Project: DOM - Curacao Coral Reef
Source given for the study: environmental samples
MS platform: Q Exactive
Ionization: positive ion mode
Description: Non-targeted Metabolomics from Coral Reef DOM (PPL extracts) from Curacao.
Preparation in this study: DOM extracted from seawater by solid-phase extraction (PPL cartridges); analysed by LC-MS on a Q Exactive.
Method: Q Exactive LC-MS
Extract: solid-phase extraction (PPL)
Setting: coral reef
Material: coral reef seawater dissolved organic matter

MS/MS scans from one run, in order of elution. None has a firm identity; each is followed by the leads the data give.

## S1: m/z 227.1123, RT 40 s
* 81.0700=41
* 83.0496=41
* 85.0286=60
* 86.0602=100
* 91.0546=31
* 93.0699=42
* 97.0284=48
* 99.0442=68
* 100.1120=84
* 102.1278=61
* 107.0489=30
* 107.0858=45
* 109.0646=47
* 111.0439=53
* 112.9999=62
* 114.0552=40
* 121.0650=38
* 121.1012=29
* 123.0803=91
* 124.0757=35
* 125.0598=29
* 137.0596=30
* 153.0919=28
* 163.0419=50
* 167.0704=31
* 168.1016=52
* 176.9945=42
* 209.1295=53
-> Low-mass fragments fit 124.0757 C7H10NO+, 114.0552 C5H8NO2+, 107.0858 C8H11+, 100.1120 C6H14N+, 91.0546 C7H7+, 86.0602 C4H8NO+, 83.0496 C5H7O+. Possible markers: 91.0546 (benzyl or tropylium).

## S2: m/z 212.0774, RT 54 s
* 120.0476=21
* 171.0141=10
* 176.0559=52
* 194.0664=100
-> Precursor loses H2O to 194.0664, 2 H2O to 176.0559. Candidate ion formulas, none certain: C7H18NO2S2+ 0.26.

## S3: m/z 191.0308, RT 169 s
* 88.0217=100 C3H6NS+
* 104.0165=5 C3H6NOS+
* 119.9937=10 C3H6NS2+
* 138.0042=29 C3H8NOS2+
* 191.0308=20 C6H11N2OS2+ (precursor)
-> C6H11N2OS2+; most likely C6H10N2OS2 as [M+H]+. No structure assigned. (p = 0.76).
Structure candidates for C6H10N2OS2 [M+H]+, most likely first: N#CCCSC(=S)NCCO (in silico), p=5%; CN(C)C(=S)S(=O)CCC#N (in silico), p=5%; other, p=90%

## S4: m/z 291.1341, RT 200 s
* 109.0649=2 C7H9O+
* 121.0648=6 C8H9O+
* 124.0757=2 C7H10NO+
* 131.0855=2 C10H11+
* 145.1015=2 C11H13+
* 157.1015=2 C12H13+
* 161.0962=2 C11H13O+
* 162.0914=4 C10H12NO+
* 184.0760=2 C12H10NO+
* 187.0873=3 C11H11N2O+
* 200.1070=2 C13H14NO+
* 202.1228=2 C13H16NO+
* 203.1065=2 C13H15O2+
* 218.1188=2
* 228.1025=3 C14H14NO2+
* 230.1183=4 C14H16NO2+
* 245.1274=3
* 245.1658=2
* 246.1124=8 C14H16NO3+
* 255.1115=2
* 256.0955=2
* 273.0499=2
* 273.0860=4
* 273.1203=13
* 273.1599=10
* 274.1076=10 C15H16NO4+
* 274.1436=3
* 291.1326=100 C15H19N2O4+ (precursor)
-> Composition C15H19N2O4+; not identified further. (p = 0.98)

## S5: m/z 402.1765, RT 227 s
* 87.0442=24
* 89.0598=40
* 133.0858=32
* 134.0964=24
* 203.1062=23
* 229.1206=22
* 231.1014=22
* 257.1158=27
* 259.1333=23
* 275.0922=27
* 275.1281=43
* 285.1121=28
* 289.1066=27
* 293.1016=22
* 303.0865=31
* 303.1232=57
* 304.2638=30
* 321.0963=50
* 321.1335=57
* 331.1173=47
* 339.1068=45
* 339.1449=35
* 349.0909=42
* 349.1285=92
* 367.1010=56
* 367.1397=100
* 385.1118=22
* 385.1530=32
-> Precursor loses H2O + NH3 to 367.1397. Candidate ion formulas, none certain: C18H28NO9+ 0.86. If right, neutral C18H24O9, [M+NH4]+. Under C18H28NO9+: peaks explained: 367.1397 C18H23O8+, 349.1285 C18H21O7+, 339.1449 C17H23O7+, 339.1068 C16H19O8+, 331.1173 C18H19O6+, 321.1335 C17H21O6+, 321.0963 C16H17O7+, 303.1232 C17H19O5+, 303.0865 C16H15O6+, 293.1016 C15H17O6+, 289.1066 C16H17O5+, 285.1121 C17H17O4+, 275.1281 C16H19O4+, 275.0922 C15H15O5+, 259.1333 C16H19O3+, 203.1062 C13H15O2+, 133.0858 C6H13O3+, 89.0598 C4H9O2+, 87.0442 C4H7O2+.

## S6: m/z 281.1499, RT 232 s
* 99.0441=11 C5H7O2+
* 101.0597=5 C5H9O2+
* 103.0391=16 C4H7O3+
* 105.0700=6 C8H9+
* 109.0648=6 C7H9O+
* 122.0599=8 C7H8NO+
* 124.0759=15 C7H10NO+
* 145.1013=7 C11H13+
* 147.0805=6 C10H11O+
* 157.1015=6 C12H13+
* 161.0963=8 C11H13O+
* 175.1117=7 C12H15O+
* 189.0909=7 C12H13O2+
* 189.1264=6
* 190.1221=5 C12H16NO+
* 203.1060=8 C13H15O2+
* 208.1335=12 C12H18NO2+
* 217.0862=9 C13H13O3+
* 217.1218=8
* 218.1179=7 C13H16NO2+
* 235.0945=6
* 236.1285=13 C13H18NO3+
* 245.1174=8
* 253.1549=9 C13H21N2O3+
* 263.0923=5
* 263.1377=14
* 264.1228=13 C14H18NO4+
* 281.1499=100 C14H21N2O4+ (precursor)
-> Ion formula probably C14H21N2O4+. (p = 0.67)

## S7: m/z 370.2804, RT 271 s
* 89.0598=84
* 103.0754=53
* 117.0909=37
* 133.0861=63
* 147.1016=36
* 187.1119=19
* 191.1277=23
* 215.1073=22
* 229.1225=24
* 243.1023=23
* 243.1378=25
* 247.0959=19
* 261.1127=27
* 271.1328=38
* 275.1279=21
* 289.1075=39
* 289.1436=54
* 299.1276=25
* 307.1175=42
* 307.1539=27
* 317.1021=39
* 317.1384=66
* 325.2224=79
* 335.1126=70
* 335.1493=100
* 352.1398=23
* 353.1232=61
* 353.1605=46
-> Composition C17H40NO7+; not identified further. A better scan would help confirm this. Some main peaks are unassigned, so the spectrum may be mixed.

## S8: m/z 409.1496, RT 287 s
* 109.0651=31 C7H9O+
* 157.1018=31 C12H13+
* 173.0965=28 C12H13O+
* 199.1117=28 C14H15O+
* 211.1123=30 C15H15O+
* 215.1068=33 C14H15O2+
* 225.1276=30 C16H17O+
* 239.1068=31 C16H15O2+
* 241.1228=29 C16H17O2+
* 253.1229=29 C17H17O2+
* 257.1179=34 C16H17O3+
* 267.1384=30 C18H19O2+
* 271.1326=31 C17H19O3+
* 281.1182=34 C18H17O3+
* 285.1126=32 C17H17O4+
* 299.1280=46 C18H19O4+
* 299.1640=28
* 317.1396=32
* 327.1232=72 C19H19O5+
* 327.1599=48
* 345.1340=61 C19H21O6+
* 345.1711=35
* 363.1457=46
* 373.1241=58
* 373.1706=47
* 391.1339=72
* 391.1873=32
* 409.1482=100 C20H25O9+ (precursor)
-> [M+H]+ of C20H24O9; a weak lead is Eurycomanone, C=C1C(O)C2(O)OCC34C(CC5C(C)=CC(=O)C(O)C5(C)C23)OC(=O)C(O)C14O or something close to it. (p = 0.54).
Structure candidates for C20H24O9 [M+H]+, most likely first: Eurycomanone, C=C1C(O)C2(O)OCC34C(CC5C(C)=CC(=O)C(O)C5(C)C23)OC(=O)C(O)C14O, p=9%; CC1C(=O)OC2C(O)C34C5CC(C(C)(C)C)C36CC(=O)OC6OC4(C(=O)O5)C12O, p=9%; CC1=CC(=O)C(O)C2(C)C1CC1OC(=O)C(O)C3(O)C(C)C4(O)C(=O)OCC13C42, p=7%; other, p=75%

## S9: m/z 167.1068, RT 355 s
* 79.0545=13 C6H7+
* 81.0701=16 C6H9+
* 84.9599=100
* 91.0543=7 C7H7+
* 93.0700=15 C7H9+
* 95.0855=6 C7H11+
* 97.0648=5 C6H9O+
* 102.9704=17
* 105.0699=6 C8H9+
* 107.0856=59 C8H11+
* 109.0649=53 C7H9O+
* 120.9808=6
* 121.0645=7 C8H9O+
* 121.1012=35 C9H13+
* 122.0571=6
* 123.0806=5 C8H11O+
* 125.0961=18 C8H13O+
* 131.0855=10 C10H11+
* 139.1118=7 C9H15O+
* 143.9968=5
* 149.0599=9
* 149.0962=39 C10H13O+
* 167.1055=51 C10H15O2+ (precursor)
-> C10H15O2+; most likely C10H14O2 as [M+H]+. No structure assigned. (p = 0.83)

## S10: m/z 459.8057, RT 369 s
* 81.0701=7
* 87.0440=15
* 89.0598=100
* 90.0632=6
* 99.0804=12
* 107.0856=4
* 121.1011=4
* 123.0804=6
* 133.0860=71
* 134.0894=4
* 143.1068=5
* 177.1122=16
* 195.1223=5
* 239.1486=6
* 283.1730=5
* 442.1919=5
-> Low-mass fragments fit 133.0860 C6H13O3+, 123.0804 C8H11O+, 99.0804 C6H11O+, 89.0598 C4H9O2+, 87.0440 C4H7O2+, 81.0701 C6H9+. Possible markers: 133.0860 (polyethylene glycol unit), 89.0598 (polyethylene glycol unit).

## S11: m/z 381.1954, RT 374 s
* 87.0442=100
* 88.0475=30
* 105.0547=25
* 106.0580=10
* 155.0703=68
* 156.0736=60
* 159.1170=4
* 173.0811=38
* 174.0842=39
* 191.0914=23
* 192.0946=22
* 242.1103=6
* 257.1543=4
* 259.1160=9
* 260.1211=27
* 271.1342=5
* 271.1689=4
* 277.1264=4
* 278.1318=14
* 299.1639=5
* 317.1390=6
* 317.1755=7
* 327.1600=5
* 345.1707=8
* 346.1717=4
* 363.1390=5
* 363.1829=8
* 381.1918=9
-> Tentatively CC(O)CC(=O)OC(C)CC(=O)OC(C)CC(=O)OC(C)CC(=O)O (C16H26O9, [M+NH4]+). Likely class: Carboxylic acids and derivatives. What was isolated is the M+1 isotope of that ion. (p = 0.61)

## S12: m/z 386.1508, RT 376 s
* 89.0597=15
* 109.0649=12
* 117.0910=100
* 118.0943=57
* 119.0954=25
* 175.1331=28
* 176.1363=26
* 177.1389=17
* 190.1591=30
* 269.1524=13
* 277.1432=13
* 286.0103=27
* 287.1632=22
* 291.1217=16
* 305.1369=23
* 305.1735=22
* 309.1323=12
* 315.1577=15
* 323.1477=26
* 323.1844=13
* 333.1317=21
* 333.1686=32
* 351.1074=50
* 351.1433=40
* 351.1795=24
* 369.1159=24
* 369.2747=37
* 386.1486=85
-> Low-mass fragments fit 117.0910 C6H13O2+, 109.0649 C7H9O+, 89.0597 C4H9O2+.

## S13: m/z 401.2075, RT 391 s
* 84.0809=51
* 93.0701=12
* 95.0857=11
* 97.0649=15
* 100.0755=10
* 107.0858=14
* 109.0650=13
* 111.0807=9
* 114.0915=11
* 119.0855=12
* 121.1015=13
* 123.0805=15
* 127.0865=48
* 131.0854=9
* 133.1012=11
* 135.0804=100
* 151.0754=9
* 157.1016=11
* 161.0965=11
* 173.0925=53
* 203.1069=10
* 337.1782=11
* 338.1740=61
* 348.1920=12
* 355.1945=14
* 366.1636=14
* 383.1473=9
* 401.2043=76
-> Low-mass fragments fit 173.0925 C7H13N2O3+, 157.1016 C12H13+, 151.0754 C9H11O2+, 135.0804 C9H11O+, 133.1012 C10H13+, 131.0854 C10H11+, 127.0865 C6H11N2O+, 123.0805 C8H11O+, 121.1015 C9H13+, 119.0855 C9H11+, 114.0915 C6H12NO+, 111.0807 C7H11O+, 109.0650 C7H9O+, 107.0858 C8H11+, 100.0755 C5H10NO+, 97.0649 C6H9O+, 95.0857 C7H11+, 93.0701 C7H9+, 84.0809 C5H10N+. Possible markers: 84.0809 (lysine or pipecolate immonium).

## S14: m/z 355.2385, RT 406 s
* 97.0648=8 C6H9O+
* 105.0338=22 C7H5O+
* 105.0700=8 C8H9+
* 107.0857=11 C8H11+
* 109.0648=11 C7H9O+
* 119.0857=7 C9H11+
* 121.1013=11 C9H13+
* 123.0807=9 C8H11O+
* 133.1014=9 C10H13+
* 135.0806=9 C9H11O+
* 159.1170=9 C12H15+
* 171.1171=7 C13H15+
* 175.1120=7 C12H15O+
* 178.1228=100 C11H16NO+
* 187.1116=7 C13H15O+
* 203.1059=8 C13H15O2+
* 231.1388=12 C15H19O2+
* 245.1545=9 C16H21O2+
* 259.1329=11
* 273.1496=8
* 274.1526=7
* 277.1436=8
* 291.1592=10
* 319.1554=8
* 320.1576=11
* 337.1651=11
* 338.1674=9
* 355.2432=9
-> Ion formula probably C22H31N2O2+. (p = 0.52)

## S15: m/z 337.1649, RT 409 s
* 107.0855=22 C8H11+
* 109.0648=19 C7H9O+
* 119.0856=20 C9H11+
* 123.0803=19 C8H11O+
* 133.1012=22 C10H13+
* 145.1010=20 C11H13+
* 148.1120=100
* 157.1013=21 C12H13+
* 171.1168=21 C13H15+
* 173.1326=23 C13H17+
* 175.1122=20 C12H15O+
* 185.1328=20 C14H17+
* 213.1268=22 C15H17O+
* 217.1228=24 C14H17O2+
* 227.1429=22 C16H19O+
* 231.1380=25 C15H19O2+
* 245.1537=40 C16H21O2+
* 255.1376=26 C17H19O2+
* 259.1333=22 C16H19O3+
* 273.1487=52 C17H21O3+
* 273.1843=19
* 277.1438=18 C16H21O4+
* 291.1596=31 C17H23O4+
* 301.1436=37 C18H21O4+
* 301.1797=26
* 319.1540=60 C18H23O5+
* 319.1903=30
* 337.1633=71 C18H25O6+ (precursor)
-> C18H25O6+; most likely C18H24O6 as [M+H]+. No structure assigned. (p = 0.96)

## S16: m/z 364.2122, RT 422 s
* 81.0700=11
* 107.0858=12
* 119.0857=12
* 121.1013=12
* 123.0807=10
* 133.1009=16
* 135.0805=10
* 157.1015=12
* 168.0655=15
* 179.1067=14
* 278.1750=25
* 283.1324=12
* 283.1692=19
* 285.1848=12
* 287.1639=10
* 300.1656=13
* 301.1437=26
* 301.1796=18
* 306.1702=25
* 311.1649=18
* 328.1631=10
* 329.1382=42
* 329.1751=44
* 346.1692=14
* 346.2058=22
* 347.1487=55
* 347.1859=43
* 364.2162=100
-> Precursor loses NH3 to 347.1859, H2O + NH3 to 329.1751. Low-mass fragments fit 168.0655 C8H10NO3+, 157.1015 C12H13+, 135.0805 C9H11O+, 133.1009 C10H13+, 123.0807 C8H11O+, 121.1013 C9H13+, 119.0857 C9H11+, 107.0858 C8H11+, 81.0700 C6H9+.

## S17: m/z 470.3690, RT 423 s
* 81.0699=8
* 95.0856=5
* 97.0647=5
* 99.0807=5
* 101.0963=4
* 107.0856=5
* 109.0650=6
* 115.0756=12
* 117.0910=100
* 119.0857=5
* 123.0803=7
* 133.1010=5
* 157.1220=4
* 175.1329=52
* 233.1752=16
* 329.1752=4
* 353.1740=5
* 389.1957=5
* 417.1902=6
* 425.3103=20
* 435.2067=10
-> Precursor loses C2H7N to 425.3103. Low-mass fragments fit 123.0803 C8H11O+, 117.0910 C6H13O2+, 115.0756 C6H11O2+, 109.0650 C7H9O+, 95.0856 C7H11+, 81.0699 C6H9+.

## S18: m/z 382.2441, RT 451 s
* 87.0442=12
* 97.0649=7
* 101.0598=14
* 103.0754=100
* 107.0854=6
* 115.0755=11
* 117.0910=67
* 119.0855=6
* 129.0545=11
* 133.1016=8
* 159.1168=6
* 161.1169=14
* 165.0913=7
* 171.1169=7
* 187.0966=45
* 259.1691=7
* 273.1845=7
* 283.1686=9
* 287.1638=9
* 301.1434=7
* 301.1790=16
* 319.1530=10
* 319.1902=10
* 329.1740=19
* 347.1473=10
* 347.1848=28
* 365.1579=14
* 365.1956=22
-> Low-mass fragments fit 171.1169 C13H15+, 165.0913 C10H13O2+, 161.1169 C8H17O3+, 159.1168 C12H15+, 133.1016 C10H13+, 129.0545 C6H9O3+, 119.0855 C9H11+, 117.0910 C6H13O2+, 115.0755 C6H11O2+, 107.0854 C8H11+, 103.0754 C5H11O2+, 101.0598 C5H9O2+, 97.0649 C6H9O+, 87.0442 C4H7O2+. Candidate ion formulas, none certain: C17H36NO8+ 0.34.

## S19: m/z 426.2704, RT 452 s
* 81.0703=5 C6H9+
* 83.0494=8 C5H7O+
* 87.0442=20 C4H7O2+
* 95.0856=5 C7H11+
* 101.0598=14 C5H9O2+
* 103.0755=100 C5H11O2+
* 105.0700=5 C8H9+
* 109.0648=5 C7H9O+
* 117.0911=52 C6H13O2+
* 119.0857=5 C9H11+
* 121.1010=6 C9H13+
* 127.0754=5 C7H11O2+
* 129.0548=8 C6H9O3+
* 147.1016=30 C7H15O3+
* 161.1175=16 C8H17O3+
* 187.0969=24 C9H15O4+
* 289.1658=5
* 313.1437=7
* 345.1694=10
* 345.2076=5
* 359.1490=5
* 363.1809=7
* 373.1641=5
* 373.2023=7
* 377.1593=5
* 391.1719=14
* 391.2134=7
* 409.1809=7
-> C19H40NO9+; most likely C19H36O9 as [M+NH4]+. No structure assigned. A better scan would help confirm this. (p = 0.91)
